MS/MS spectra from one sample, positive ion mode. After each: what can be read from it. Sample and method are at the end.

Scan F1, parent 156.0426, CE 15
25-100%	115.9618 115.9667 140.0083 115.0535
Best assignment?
Tentative composition C5H11KNO2+. Another ion of the same compound would help confirm this. Some main peaks are unassigned, so the spectrum may be mixed. Elutes at 13.4 min.

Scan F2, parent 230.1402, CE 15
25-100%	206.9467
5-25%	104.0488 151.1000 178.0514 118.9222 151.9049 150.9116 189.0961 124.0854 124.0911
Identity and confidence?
Tentative composition C12H16N5+. Another ion of the same compound would help confirm this. Some main peaks are unassigned, so the spectrum may be mixed. Elutes at 13.4 min.

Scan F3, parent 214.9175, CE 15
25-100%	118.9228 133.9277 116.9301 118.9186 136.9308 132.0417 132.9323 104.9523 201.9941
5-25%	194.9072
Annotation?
Likely inorganic or metal-containing ion. This scan alone may not settle the call. (p = 0.78). Elutes at 13.5 min.

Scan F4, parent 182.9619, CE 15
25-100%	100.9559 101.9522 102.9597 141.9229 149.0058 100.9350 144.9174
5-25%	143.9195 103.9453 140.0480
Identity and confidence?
Likely inorganic or metal-containing ion. This scan alone may not settle the call. (p = 0.78). Elutes at 13.5 min.

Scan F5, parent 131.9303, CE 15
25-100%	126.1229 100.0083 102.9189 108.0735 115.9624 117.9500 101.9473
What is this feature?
Likely inorganic or metal-containing ion. This scan alone may not settle the call. (p = 0.78). Elutes at 13.5 min.

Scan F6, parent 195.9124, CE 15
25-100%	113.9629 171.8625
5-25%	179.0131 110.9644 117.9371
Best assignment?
Likely inorganic or metal-containing ion. This scan alone may not settle the call. (p = 0.78). Elutes at 13.6 min.

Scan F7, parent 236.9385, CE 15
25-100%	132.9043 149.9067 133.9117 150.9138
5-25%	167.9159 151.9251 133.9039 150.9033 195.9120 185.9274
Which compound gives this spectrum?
Likely inorganic or metal-containing ion. (p = 0.80). Elutes at 13.7 min.

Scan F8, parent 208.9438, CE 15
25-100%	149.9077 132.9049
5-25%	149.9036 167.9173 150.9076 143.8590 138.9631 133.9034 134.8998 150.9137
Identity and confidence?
Likely inorganic or metal-containing ion. This scan alone may not settle the call. (p = 0.78). Elutes at 13.8 min.

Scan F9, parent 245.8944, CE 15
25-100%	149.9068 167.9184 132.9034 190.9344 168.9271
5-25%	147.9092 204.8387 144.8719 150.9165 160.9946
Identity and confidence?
Likely inorganic or metal-containing ion. (p = 0.80). Elutes at 13.8 min.

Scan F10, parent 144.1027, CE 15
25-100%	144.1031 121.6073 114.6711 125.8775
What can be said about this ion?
Tentative composition C7H14NO2+. This scan alone may not settle the call. Some main peaks are unassigned, so the spectrum may be mixed. The spectrum may be mixed. Elutes at 13.9 min.

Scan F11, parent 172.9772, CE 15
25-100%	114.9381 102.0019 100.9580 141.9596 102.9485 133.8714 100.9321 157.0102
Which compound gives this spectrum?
Likely inorganic or metal-containing ion. This scan alone may not settle the call. (p = 0.78) The spectrum may be mixed. Elutes at 13.9 min.

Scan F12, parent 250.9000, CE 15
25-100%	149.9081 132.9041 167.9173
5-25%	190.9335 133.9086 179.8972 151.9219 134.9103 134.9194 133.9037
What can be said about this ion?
Likely inorganic or metal-containing ion. (p = 0.80). Elutes at 14.0 min.

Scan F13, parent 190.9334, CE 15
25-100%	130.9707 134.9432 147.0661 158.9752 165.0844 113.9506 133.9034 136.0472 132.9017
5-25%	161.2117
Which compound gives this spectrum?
Likely inorganic or metal-containing ion. This scan alone may not settle the call. (p = 0.78). Elutes at 14.0 min.

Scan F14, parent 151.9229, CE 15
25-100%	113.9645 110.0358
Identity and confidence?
Likely inorganic or metal-containing ion. This scan alone may not settle the call. (p = 0.78). Elutes at 14.0 min.

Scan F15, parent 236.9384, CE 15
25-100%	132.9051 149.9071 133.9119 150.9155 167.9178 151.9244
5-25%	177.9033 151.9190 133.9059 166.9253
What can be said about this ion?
Likely inorganic or metal-containing ion. (p = 0.80). Elutes at 14.0 min.

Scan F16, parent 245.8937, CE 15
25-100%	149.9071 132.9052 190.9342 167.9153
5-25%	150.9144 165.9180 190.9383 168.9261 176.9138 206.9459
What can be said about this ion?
Likely inorganic or metal-containing ion. (p = 0.80). Elutes at 14.2 min.

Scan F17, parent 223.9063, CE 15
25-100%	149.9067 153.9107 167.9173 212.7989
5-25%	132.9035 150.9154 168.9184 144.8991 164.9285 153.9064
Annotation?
Likely inorganic or metal-containing ion. This scan alone may not settle the call. (p = 0.78). Elutes at 14.2 min.

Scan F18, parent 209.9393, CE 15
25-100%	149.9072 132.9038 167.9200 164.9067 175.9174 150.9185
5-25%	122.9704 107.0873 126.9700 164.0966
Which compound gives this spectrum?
Likely inorganic or metal-containing ion. This scan alone may not settle the call. (p = 0.78) The spectrum may be mixed. Elutes at 14.2 min.

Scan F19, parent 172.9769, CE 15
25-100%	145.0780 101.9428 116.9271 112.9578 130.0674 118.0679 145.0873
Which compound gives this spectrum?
Likely inorganic or metal-containing ion. This scan alone may not settle the call. (p = 0.78) The spectrum may be mixed. Elutes at 14.3 min.

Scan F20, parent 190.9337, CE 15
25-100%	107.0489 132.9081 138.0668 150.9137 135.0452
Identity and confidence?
Likely inorganic or metal-containing ion. This scan alone may not settle the call. (p = 0.78). Elutes at 14.3 min.

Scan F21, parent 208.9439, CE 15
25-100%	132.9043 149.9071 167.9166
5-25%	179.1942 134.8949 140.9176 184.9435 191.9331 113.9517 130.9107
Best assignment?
Likely inorganic or metal-containing ion. This scan alone may not settle the call. (p = 0.78). Elutes at 14.4 min.

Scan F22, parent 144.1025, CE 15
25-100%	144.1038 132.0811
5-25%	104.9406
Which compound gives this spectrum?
Tentative composition C7H14NO2+. This scan alone may not settle the call. Elutes at 14.5 min.

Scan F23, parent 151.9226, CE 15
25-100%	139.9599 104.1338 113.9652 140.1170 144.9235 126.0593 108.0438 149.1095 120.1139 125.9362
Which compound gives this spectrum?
Likely inorganic or metal-containing ion. This scan alone may not settle the call. (p = 0.78). Elutes at 14.7 min.

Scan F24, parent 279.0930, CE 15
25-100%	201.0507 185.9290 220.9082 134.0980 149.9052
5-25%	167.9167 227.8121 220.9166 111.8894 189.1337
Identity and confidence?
Tentative composition C18H16OP+. Some main peaks are unassigned, so the spectrum may be mixed. Elutes at 14.7 min.

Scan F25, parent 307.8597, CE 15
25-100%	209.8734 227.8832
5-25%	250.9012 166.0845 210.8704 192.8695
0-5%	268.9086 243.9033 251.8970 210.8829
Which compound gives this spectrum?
Likely inorganic or metal-containing ion. This scan alone may not settle the call. (p = 0.78). Elutes at 14.8 min.

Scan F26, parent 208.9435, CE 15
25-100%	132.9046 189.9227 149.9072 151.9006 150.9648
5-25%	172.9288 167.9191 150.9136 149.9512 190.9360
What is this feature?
Likely inorganic or metal-containing ion. This scan alone may not settle the call. (p = 0.78). Elutes at 14.9 min.

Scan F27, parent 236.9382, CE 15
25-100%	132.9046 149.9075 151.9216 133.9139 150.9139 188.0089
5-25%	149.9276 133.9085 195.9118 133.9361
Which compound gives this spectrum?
Likely inorganic or metal-containing ion. (p = 0.80). Elutes at 15.0 min.

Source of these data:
Mass spectrometer: Waters SYNAPT G2-S
